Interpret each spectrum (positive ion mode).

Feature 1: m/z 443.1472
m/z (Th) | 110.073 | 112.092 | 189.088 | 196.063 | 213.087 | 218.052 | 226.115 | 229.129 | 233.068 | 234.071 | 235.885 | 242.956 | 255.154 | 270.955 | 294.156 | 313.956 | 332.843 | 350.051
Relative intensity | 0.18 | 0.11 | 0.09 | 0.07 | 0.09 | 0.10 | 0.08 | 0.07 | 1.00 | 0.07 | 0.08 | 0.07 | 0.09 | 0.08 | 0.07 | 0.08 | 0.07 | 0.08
ion | - | - | - | - | - | - | - | - | C13H10N2NaO+ | - | - | - | - | - | - | - | - | -
Assignment: Tentatively Pyocyanin, C[n+]1c2ccccc2nc2c([O-])cccc21 (C13H10N2O, [2M+Na]+). This ion alone may not settle the call. RT 2.7 min.

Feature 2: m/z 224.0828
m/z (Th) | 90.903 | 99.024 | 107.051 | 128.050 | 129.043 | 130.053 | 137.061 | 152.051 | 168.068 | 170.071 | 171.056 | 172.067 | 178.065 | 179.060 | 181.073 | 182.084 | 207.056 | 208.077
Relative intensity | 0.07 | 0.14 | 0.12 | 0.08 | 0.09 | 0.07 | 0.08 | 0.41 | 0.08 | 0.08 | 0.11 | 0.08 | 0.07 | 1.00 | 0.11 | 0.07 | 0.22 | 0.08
ion | - | - | - | C9H6N+ (C4H4N2O lost) | - | - | - | C11H6N+ (C2H4N2O lost) | - | C10H8N3+ (C3H2O lost) | C10H7N2O+ (C3H3N lost) | - | - | C12H7N2+ (CH3NO lost) | - | - | C13H7N2O+ (NH3 lost) | -
Assignment: Likely phenazine-1-carboxamide, NC(=O)c1cccc2nc3ccccc3nc12 (C13H9N3O, [M+H]+). RT 4.3 min.
Ranked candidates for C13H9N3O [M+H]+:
75% phenazine-1-carboxamide, NC(=O)c1cccc2nc3ccccc3nc12
3% 3-(2-cyanoquinolin-4-yl)prop-2-enamide, N#Cc1cc(C=CC(N)=O)c2ccccc2n1
22% something else

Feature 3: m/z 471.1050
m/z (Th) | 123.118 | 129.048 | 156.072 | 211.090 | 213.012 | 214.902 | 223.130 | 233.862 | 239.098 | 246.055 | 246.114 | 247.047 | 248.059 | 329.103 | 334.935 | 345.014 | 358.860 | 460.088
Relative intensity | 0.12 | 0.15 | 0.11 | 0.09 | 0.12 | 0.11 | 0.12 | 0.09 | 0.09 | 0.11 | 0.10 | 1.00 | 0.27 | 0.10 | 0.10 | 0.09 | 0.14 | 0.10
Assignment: By mass alone: 123.118 C9H15+. Candidate ion formulas, none certain: C19H23N2O10S+, score 0.09. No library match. RT 4.7 min.

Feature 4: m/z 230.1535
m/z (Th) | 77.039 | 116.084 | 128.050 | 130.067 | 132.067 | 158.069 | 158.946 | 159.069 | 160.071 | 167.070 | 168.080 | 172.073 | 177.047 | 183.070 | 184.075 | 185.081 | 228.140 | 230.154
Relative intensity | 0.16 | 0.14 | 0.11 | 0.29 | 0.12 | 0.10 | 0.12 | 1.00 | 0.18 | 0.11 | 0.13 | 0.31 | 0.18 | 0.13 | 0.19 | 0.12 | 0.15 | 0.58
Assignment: Ion formula C15H20NO+; adduct and structure open. A better scan would help confirm this. RT 4.9 min.

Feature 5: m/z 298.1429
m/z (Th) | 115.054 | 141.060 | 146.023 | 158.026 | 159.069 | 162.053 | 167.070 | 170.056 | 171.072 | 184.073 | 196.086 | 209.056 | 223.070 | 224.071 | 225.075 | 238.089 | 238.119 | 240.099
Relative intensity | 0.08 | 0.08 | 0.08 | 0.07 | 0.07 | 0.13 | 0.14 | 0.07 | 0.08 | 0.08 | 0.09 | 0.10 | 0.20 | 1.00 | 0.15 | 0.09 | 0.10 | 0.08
ion | C9H7+ | - | - | - | - | - | C9H11O3+ | - | - | - | - | - | - | C14H10NO2+ (C4H10O lost) | - | - | - | -
Assignment: Best ion formula, uncertain: C18H20NO3+. RT 5.7 min.

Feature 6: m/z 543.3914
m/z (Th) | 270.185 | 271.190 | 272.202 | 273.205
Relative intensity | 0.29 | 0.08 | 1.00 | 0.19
ion | C18H24NO+ | - | C18H26NO+ | -
Assignment: Best ion formula, uncertain: C36H51N2O2+. RT 6.2 min.

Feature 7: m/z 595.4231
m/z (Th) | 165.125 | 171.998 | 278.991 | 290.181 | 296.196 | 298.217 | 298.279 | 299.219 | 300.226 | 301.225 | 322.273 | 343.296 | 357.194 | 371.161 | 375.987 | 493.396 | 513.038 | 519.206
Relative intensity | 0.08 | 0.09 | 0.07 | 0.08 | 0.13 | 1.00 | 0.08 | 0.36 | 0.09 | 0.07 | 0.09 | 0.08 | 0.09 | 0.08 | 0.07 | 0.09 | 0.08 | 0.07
ion | - | - | - | - | - | C20H28NO+ | - | - | - | - | C20H36NO2+ | - | C24H25N2O+ | - | - | - | - | -
Assignment: Best ion formula, uncertain: C40H55N2O2+. A better scan would help confirm this. RT 6.6 min.

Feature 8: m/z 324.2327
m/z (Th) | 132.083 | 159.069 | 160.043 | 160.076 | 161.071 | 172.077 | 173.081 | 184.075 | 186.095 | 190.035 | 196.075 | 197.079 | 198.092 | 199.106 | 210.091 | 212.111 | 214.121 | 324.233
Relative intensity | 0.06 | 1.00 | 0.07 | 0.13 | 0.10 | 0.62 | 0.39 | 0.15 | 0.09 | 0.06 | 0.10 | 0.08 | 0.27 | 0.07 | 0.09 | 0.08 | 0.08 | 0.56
ion | - | - | - | C10H10NO+ | - | C11H10NO+ | - | C12H10NO+ | - | - | C13H10NO+ | - | C13H12NO+ | - | C14H12NO+ | - | - | precursor
Assignment: Best ion formula, uncertain: C22H30NO+. A better scan would help confirm this. RT 6.8 min.

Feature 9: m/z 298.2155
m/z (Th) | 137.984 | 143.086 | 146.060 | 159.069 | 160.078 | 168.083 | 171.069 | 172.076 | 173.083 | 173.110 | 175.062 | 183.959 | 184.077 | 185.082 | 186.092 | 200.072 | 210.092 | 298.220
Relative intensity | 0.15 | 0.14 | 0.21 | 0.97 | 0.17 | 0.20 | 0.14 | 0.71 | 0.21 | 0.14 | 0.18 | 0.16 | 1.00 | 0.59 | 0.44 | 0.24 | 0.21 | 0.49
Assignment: Candidate ion formulas, none certain: C20H28NO+, score 0.66. Top candidate: [M+H]+ of C20H27NO. If C20H28NO+: fragments: 186.092 C12H12NO+, 184.077 C12H10NO+, 172.076 C11H10NO+, 146.060 C9H8NO+, 143.086 C11H11+. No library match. RT 7.0 min.

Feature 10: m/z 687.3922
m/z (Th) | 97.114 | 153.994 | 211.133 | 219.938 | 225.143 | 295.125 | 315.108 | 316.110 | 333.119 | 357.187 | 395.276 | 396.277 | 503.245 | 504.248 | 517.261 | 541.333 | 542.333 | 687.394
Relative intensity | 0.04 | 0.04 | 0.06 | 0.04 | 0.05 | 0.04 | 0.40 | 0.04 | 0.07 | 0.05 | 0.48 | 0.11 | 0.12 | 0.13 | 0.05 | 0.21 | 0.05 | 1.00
ion | - | - | C12H19O3+ | - | - | - | - | - | C14H21O9+ | - | - | - | - | - | - | C27H50NaO9+ | - | precursor
Assignment: C33H60NaO13+; most likely C33H60O13 as [M+Na]+. No structure assigned. RT 7.2 min.
Ranked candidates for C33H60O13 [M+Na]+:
8% CCCCCCCCC(CC(=O)O)OC(=O)CC(CCCCCCC)OC1OC(C)C(O)C(O)C1OC1OC(C)C(O)C(O)C1O (in silico)
3% CCCCCCCC(CC(=O)OC)OC(=O)CC(CCCCCCC)OC1OC(C)C(O)C(O)C1OC1OC(C)C(O)C(O)C1O (in silico)
89% something else

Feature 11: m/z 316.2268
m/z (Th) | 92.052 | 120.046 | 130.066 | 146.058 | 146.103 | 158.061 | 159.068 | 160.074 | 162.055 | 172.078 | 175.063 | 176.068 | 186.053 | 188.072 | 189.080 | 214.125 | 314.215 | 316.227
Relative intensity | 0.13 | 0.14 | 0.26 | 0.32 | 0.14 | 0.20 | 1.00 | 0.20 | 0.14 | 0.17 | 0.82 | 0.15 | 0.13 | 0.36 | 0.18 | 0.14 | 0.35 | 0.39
ion | - | - | C9H8N+ | - | - | C10H8NO+ | - | C10H10NO+ | C9H8NO2+ | - | - | - | - | C11H10NO2+ | - | - | - | precursor
Assignment: C20H30NO2+; most likely C20H29NO2 as [M+H]+. No structure assigned. Likely class: Quinolines and derivatives. RT 7.2 min.
Ranked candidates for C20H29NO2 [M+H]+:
19% 1-hydroxy-2-undecylquinolin-4-one, CCCCCCCCCCCc1cc(=O)c2ccccc2n1O
81% something else

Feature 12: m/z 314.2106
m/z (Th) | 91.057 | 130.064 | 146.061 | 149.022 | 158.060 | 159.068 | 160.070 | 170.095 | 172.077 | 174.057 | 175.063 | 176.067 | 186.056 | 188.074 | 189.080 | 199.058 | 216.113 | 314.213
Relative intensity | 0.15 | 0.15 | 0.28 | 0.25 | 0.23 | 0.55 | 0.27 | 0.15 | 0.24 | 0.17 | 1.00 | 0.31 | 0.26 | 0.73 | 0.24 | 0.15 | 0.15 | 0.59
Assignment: C20H28NO2+; most likely C20H27NO2 as [M+H]+. No structure assigned. RT 7.3 min.

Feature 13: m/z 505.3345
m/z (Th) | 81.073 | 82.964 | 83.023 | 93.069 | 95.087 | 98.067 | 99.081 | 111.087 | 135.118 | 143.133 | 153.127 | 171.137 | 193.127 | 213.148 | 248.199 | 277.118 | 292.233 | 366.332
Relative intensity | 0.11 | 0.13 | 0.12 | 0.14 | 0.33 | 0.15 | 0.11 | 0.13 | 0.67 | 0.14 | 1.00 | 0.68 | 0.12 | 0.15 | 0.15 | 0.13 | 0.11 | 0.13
ion | - | - | - | C7H9+ | - | - | C6H11O+ | - | C10H15+ | - | C10H17O+ | C10H19O2+ | - | C12H21O3+ | - | - | - | -
Assignment: Likely Rha-C10-C10, CCCCCCCC(CC(=O)O)OC(=O)CC(CCCCCCC)OC1OC(C)C(O)C(O)C1O or a close isomer (C26H48O9, [M+H]+). Likely class: Fatty Acyls. RT 7.5 min.
Ranked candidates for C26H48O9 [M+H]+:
43% Rha-C10-C10, CCCCCCCC(CC(=O)O)OC(=O)CC(CCCCCCC)OC1OC(C)C(O)C(O)C1O
57% something else

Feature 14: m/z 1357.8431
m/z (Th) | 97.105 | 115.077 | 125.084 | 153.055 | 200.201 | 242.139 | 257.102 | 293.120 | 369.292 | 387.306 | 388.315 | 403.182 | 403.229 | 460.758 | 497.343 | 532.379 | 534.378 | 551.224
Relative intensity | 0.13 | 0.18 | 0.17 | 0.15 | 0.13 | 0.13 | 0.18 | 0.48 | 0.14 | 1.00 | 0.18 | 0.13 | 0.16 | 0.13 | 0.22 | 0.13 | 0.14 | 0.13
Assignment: Best ion formula, uncertain: C68H125O26+. A better scan would help confirm this. RT 7.6 min.

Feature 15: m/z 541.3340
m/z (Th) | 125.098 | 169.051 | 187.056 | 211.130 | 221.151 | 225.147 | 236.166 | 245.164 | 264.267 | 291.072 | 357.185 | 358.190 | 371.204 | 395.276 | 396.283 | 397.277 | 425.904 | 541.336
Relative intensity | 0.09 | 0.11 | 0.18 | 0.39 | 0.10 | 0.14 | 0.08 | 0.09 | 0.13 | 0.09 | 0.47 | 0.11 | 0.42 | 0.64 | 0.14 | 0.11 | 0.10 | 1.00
ion | - | C8H9O4+ | - | C10H20NaO3+ | C12H22NaO2+ | - | - | - | - | - | - | - | - | C21H40NaO5+ | - | - | - | precursor
Assignment: Best ion formula, uncertain: C27H50NaO9+. A better scan would help confirm this. RT 7.7 min.
Ranked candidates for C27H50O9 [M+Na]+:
8% CCCCCCCC(COC1OC(C)C(O)C(O)C1O)CC(=O)OC(CCCCCCC)CC(=O)O
3% CCCCCCCC(CC(=O)OC(CCCCCCC)CC(=O)O)OCC1OC(C)C(O)C(O)C1O
89% something else

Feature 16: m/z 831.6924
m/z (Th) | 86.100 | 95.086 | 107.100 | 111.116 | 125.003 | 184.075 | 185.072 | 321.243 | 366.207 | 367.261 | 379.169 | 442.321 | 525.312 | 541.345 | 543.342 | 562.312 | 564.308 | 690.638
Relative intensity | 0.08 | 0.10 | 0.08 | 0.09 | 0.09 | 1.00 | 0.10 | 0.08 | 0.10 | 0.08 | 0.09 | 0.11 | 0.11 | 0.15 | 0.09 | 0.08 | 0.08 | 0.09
ion | - | C7H11+ | - | C8H15+ | - | - | - | - | - | - | - | - | - | - | - | - | - | C44H84NO4+
Assignment: C47H96N2O7P+; most likely C47H92NO7P as [M+NH4]+. No structure assigned. RT 7.8 min.

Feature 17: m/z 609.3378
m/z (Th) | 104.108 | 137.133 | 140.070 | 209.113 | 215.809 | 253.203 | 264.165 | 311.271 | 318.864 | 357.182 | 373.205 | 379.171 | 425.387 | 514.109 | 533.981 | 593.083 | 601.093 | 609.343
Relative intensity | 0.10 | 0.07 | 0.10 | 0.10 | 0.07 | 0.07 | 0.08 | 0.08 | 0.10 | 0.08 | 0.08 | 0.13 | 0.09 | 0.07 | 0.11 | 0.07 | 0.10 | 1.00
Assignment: Best ion formula, uncertain: C34H50NaO8+. This ion alone may not settle the call. RT 7.8 min.

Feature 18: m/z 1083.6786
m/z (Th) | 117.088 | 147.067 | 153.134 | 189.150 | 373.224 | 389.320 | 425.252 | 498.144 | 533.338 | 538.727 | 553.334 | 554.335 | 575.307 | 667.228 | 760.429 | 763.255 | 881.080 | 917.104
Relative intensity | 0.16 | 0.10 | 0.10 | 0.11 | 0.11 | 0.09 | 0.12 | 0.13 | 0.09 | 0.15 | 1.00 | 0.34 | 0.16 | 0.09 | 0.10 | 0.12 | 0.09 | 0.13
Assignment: Ion formula C56H100NaO18+; adduct and structure open. This ion alone may not settle the call. Much of the strong signal is not assigned to this ion. RT 7.8 min.

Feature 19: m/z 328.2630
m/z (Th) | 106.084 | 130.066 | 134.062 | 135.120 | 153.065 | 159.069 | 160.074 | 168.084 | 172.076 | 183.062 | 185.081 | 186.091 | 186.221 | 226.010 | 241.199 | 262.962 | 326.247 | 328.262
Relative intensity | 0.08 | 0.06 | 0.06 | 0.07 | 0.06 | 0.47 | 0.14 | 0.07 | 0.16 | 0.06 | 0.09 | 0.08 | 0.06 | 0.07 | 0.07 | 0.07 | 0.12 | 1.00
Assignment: C22H34NO+; most likely C22H33NO as [M+H]+. No structure assigned. RT 7.9 min.

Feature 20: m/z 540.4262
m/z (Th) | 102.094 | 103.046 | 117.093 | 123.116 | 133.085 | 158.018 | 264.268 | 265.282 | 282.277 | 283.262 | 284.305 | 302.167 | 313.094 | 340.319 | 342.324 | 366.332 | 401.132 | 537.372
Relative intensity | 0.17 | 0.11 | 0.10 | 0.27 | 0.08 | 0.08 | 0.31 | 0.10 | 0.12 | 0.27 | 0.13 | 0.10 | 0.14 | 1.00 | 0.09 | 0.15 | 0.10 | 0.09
ion | - | - | - | C9H15+ | - | - | C18H34N+ | - | C18H36NO+ | C18H35O2+ | - | - | - | C21H42NO2+ | - | - | - | -
Assignment: Best ion formula, uncertain: C31H58NO6+. RT 8.0 min.

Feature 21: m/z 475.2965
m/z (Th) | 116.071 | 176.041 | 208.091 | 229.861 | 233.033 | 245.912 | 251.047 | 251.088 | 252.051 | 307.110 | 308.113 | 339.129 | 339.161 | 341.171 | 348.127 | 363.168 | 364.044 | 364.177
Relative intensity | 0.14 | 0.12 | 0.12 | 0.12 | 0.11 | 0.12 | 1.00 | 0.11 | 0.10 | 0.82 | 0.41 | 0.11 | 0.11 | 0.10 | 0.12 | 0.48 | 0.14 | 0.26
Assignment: Best ion formula, uncertain: C28H44O4P+. A better scan would help confirm this. Much of the strong signal is not assigned to this ion. RT 8.2 min.

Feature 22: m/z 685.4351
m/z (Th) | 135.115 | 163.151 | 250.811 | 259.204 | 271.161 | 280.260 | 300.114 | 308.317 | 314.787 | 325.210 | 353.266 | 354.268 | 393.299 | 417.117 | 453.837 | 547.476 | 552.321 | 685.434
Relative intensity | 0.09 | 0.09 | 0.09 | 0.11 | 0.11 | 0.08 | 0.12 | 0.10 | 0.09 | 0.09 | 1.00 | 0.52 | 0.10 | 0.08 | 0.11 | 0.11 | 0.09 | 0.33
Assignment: Best ion formula, uncertain: C42H63NaO4P+. This ion alone may not settle the call. RT 8.4 min.

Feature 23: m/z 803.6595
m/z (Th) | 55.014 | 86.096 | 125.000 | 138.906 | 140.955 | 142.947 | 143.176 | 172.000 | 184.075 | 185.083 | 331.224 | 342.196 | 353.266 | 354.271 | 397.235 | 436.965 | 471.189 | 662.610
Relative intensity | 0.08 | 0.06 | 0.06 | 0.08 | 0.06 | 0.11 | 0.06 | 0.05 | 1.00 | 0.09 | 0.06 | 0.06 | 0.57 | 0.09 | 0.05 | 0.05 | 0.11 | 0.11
ion | - | C5H12N+ | C2H6O4P+ | - | - | - | - | C2H7NO6P+ | - | - | - | - | - | - | - | - | - | C42H80NO4+
Assignment: Best ion formula, uncertain: C45H92N2O7P+. A better scan would help confirm this. RT 8.4 min.

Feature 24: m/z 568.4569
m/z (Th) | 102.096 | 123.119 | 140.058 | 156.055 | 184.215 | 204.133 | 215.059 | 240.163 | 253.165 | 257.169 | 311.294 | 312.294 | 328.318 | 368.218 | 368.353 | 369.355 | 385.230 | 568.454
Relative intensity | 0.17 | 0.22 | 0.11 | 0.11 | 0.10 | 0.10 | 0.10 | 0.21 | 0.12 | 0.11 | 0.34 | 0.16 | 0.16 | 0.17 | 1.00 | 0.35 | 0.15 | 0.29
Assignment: Best ion formula, uncertain: C33H62NO6+. A better scan would help confirm this. RT 8.5 min.

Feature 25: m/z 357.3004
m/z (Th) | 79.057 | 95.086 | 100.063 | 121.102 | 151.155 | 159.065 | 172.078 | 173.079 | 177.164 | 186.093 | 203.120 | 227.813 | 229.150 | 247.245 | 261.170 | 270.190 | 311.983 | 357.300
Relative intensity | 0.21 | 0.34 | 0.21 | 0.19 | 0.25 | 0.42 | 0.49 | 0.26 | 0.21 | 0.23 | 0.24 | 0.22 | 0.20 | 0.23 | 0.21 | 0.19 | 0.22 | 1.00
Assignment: Best ion formula, uncertain: C21H41O4+. RT 8.7 min.

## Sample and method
Organism listed for the study: Homo sapiens
Instrument: maXis
Preparation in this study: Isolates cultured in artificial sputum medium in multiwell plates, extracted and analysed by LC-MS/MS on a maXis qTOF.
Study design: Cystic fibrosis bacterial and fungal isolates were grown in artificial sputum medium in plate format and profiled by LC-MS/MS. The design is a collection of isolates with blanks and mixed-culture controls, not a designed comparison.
Medium: artificial sputum medium
Material: culture
Dataset: CF Strains ASM Media
